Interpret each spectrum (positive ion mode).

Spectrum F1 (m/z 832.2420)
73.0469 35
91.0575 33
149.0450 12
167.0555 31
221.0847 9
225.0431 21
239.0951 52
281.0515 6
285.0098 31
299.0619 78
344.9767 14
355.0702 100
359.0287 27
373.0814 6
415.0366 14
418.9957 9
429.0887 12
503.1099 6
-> Likely siloxane background ion. Confidence 0.95. Elutes at 7.4 min. Collision energy 30.

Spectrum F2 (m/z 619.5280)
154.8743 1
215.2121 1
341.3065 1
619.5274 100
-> The ion is C37H72NaO5+. Another ion of the same compound would help confirm this. Elutes at 7.5 min. Collision energy 30.

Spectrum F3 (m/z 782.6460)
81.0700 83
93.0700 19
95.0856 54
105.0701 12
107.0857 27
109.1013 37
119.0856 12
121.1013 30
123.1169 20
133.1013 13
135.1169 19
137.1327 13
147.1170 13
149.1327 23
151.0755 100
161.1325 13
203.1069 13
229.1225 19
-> Ion formula probably C53H84NO3+. Confidence 0.61. Elutes at 7.5 min. Collision energy 30.
Structure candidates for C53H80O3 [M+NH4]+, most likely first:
- CC(C)=CCCC(C)=CCCC(C)=CCCC(C)=CCCC(C)=CCCC(C)=CCCC(C)=CCCC(C)=CC(O)CC(C)=CCC1=CC(=O)C(C)=C(C)C1=O, p=14%
- other, p=86%

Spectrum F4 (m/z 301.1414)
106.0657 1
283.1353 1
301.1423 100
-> Ion formula probably C16H22NaO4+. This scan alone may not settle the call. Elutes at 7.5 min. Collision energy 30.

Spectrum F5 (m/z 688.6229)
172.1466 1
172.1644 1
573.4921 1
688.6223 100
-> The ion is C42H83NNaO4+. Another ion of the same compound would help confirm this. Elutes at 7.6 min. Collision energy 30.

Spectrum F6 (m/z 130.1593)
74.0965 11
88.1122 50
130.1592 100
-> Losses from the precursor: C3H6 to 88.1122, C4H8 to 74.0965. The ion is C8H20N+. Likely class: Organonitrogen compounds. Confidence 1.00. Elutes at 7.6 min. Collision energy 30.

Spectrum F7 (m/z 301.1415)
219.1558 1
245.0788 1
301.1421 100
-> Losses from the precursor: C4H8 to 245.0788. Ion formula probably C16H22NaO4+. Elutes at 7.6 min. Collision energy 30.

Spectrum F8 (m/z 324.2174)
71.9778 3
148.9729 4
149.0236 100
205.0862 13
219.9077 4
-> Ion formula probably C18H30NO4+. Likely class: Benzene and substituted derivatives. Confidence 0.73. Elutes at 7.6 min. Collision energy 30.

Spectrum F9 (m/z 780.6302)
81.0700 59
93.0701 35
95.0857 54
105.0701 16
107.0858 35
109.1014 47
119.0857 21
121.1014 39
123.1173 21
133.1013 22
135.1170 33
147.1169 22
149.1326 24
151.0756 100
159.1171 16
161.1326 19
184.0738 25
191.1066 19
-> Low-mass fragments fit 151.0756 C9H11O2+, 109.1014 C8H13+, 95.0857 C7H11+, 93.0701 C7H9+, 81.0700 C6H9+. Elutes at 7.6 min. Collision energy 30.

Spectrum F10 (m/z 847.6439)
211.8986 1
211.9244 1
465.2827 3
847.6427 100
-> [M+Na]+ of C52H88O7; probably CCCCCC=CCC=CCCCCCCCC(=O)OCC1OC(OC2CCC3(C)C(=CCC4C3CCC3(C)C(C(C)CCC(C)C(C)C)CCC43)C2)C(O)C(O)C1O or a near isomer. Confidence 0.72. Elutes at 7.6 min. Collision energy 30.
Structure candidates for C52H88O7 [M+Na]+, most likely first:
- CCCCCC=CCC=CCCCCCCCC(=O)OCC1OC(OC2CCC3(C)C(=CCC4C3CCC3(C)C(C(C)CCC(C)C(C)C)CCC43)C2)C(O)C(O)C1O, p=42%
- CCCCCCCC=CCCCCCCCC(=O)OCC1OC(OC2CCC3(C)C(=CCC4C3CCC3(C)C(C(C)C=CC(CC)C(C)C)CCC43)C2)C(O)C(O)C1O, p=4%
- other, p=54%

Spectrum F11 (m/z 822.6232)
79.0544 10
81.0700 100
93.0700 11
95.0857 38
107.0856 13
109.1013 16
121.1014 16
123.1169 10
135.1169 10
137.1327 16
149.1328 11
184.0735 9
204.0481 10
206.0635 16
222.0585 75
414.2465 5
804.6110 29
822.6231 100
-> Losses from the precursor: H2O to 804.6110. Low-mass fragments fit 137.1327 C10H17+, 109.1013 C8H13+, 107.0856 C8H11+, 95.0857 C7H11+, 81.0700 C6H9+. Elutes at 7.6 min. Collision energy 30.

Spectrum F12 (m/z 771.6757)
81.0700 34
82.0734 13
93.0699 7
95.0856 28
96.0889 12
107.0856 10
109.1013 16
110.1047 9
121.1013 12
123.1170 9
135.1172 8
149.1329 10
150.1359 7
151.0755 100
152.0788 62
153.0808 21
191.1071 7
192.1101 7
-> Low-mass fragments fit 151.0755 C9H11O2+, 109.1013 C8H13+, 107.0856 C8H11+, 95.0856 C7H11+, 81.0700 C6H9+. Elutes at 7.7 min. Collision energy 30.

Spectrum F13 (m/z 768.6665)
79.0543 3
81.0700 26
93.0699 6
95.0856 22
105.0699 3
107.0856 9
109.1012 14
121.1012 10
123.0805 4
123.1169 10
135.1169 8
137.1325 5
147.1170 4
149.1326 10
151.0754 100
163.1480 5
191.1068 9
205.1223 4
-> Ion C53H86NO2+, likely [M+NH4]+ of C53H82O2; structure open. Likely class: Prenol lipids. Confidence 0.75. Elutes at 7.7 min. Collision energy 30.
Structure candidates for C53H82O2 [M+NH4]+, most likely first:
- plastochromanol 8, CC(C)=CCCC(C)=CCCC(C)=CCCC(C)=CCCC(C)=CCCC(C)=CCCC(C)=CCCC(C)=CCCC1(C)CCc2cc(O)c(C)c(C)c2O1, p=25%
- plastoquinol-9, CC(C)=CCCC(C)=CCCC(C)=CCCC(C)=CCCC(C)=CCCC(C)=CCCC(C)=CCCC(C)=CCCC(C)=CCc1cc(O)c(C)c(C)c1O, p=22%
- other, p=53%

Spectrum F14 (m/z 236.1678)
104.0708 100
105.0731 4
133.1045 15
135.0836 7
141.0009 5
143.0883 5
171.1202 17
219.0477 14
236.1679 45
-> Low-mass fragments fit 104.0708 C4H10NO2+. Candidate ion formulas, none certain: C11H26NO2S+ 0.51. Elutes at 7.7 min. Collision energy 30.

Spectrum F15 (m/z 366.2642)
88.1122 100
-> Ion formula probably C21H36NO4+. Confidence 0.74. Elutes at 7.7 min. Collision energy 30.

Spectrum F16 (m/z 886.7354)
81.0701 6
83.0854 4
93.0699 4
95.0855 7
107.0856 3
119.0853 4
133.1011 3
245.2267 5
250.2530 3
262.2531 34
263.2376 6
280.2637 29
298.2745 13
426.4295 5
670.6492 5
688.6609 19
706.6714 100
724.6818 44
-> Losses from the precursor: C6H10O5 to 724.6818, C6H12O6 to 706.6714. Tentatively the lipid HexCer 45:1;O4 (C51H99NO10, [M+H]+). Confidence 0.63. Elutes at 7.7 min. Collision energy 30.

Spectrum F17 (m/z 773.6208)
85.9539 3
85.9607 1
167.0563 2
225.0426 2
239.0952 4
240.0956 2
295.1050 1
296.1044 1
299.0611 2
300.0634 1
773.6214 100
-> Ion formula probably C53H82NaO2+. Another ion of the same compound would help confirm this. Elutes at 7.7 min. Collision energy 30.

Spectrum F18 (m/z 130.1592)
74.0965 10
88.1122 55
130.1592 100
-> Losses from the precursor: C3H6 to 88.1122, C4H8 to 74.0965. The ion is C8H20N+. Confidence 1.00. Elutes at 7.8 min. Collision energy 30.

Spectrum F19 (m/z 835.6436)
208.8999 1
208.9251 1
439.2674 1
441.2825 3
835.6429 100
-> [M+Na]+ of C51H88O7; a weak lead is 16:0-Glc-Stigmasterol, CCCCCCCCCCCCCCCC(=O)OCC1OC(OC2CCC3(C)C(=CCC4C3CCC3(C)C(C(C)C=CC(CC)C(C)C)CCC43)C2)C(O)C(O)C1O or something close to it. Confidence 0.56. Elutes at 7.8 min. Collision energy 30.

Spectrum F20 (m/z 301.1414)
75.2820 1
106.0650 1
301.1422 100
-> Ion formula probably C16H22NaO4+. This scan alone may not settle the call. Elutes at 7.8 min. Collision energy 30.

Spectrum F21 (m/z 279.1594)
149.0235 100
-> [M+H]+ of C16H22O4; a weak lead is Dibutyl phthalate, CCCCOC(=O)c1ccccc1C(=O)OCCCC or something close to it. Confidence 0.61. Elutes at 7.8 min. Collision energy 30.
Structure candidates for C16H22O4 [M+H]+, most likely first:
- Dibutyl phthalate, CCCCOC(=O)c1ccccc1C(=O)OCCCC, p=48%
- Diisobutyl phthalate, CC(C)COC(=O)c1ccccc1C(=O)OCC(C)C, p=7%
- Octyl hydrogen phthalate, CCCCCCCCOC(=O)c1ccccc1C(=O)O, p=5%
- MEHP, CCCCC(CC)COC(=O)c1ccccc1C(=O)O, p=4%
- other, p=36%

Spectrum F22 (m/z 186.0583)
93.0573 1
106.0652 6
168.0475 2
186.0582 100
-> Losses from the precursor: H2O to 168.0475. Ion formula probably C8H12NO2S+. This spectrum alone may not be enough to confirm it. Confidence 0.72. Elutes at 7.8 min. Collision energy 30.

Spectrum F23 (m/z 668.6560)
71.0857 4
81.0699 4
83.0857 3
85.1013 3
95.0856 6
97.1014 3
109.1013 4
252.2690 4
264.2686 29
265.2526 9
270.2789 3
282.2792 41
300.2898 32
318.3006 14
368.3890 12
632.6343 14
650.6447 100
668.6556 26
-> Losses from the precursor: H2O to 650.6447, 2 H2O to 632.6343. Probably Cer 42:0;O3, C42H85NO4, as [M+H]+. Confidence 0.72. Elutes at 7.9 min. Collision energy 30.

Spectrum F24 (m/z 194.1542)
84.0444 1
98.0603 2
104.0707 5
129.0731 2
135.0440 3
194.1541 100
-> Ion formula probably C12H20NO+. This spectrum alone may not be enough to confirm it. Elutes at 7.9 min. Collision energy 30.

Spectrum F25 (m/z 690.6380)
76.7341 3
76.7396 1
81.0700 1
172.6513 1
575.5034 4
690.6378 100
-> The ion is C42H85NNaO4+. Another ion of the same compound would help confirm this. Elutes at 7.9 min. Collision energy 30.

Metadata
Sample origin: Arabidopsis thaliana
Instrument: Thermo Q Exactive HF hybrid Orbitrap
Method: lipidomics, CSH C18, positive mode
Material: plant tissue
Dataset: Arabidopsis Nit1 knockout metabolomics
